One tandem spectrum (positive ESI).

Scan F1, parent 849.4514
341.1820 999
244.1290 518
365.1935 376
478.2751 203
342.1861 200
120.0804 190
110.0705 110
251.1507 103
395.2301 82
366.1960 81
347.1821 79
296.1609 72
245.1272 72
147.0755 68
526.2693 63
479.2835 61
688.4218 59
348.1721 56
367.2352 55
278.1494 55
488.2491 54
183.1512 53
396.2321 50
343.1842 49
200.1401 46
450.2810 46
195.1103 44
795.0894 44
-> Low-mass fragments fit 147.0755 C5H11N2O3+, 120.0804 C8H10N+. Often a marker: 120.0804 (phenylalanine immonium); isomers are possible. No formula scored well. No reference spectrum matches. Eluted at 5.0 min.

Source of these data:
Source given for the study: food fermentation metagenome
MS platform: maXis
Preparation in this study: Standard ethanol extraction; C18 reversed-phase UHPLC on a Bruker maXis Impact, positive polarity LC-MS/MS.
Extract: ethanol
Material: washed cheese
Method: C18 RP-UHPLC, positive, maXis Impact
Food category: Cheese_cow_semi_hard_or_soft
Study: GFOP - Food - Plate7 cheese
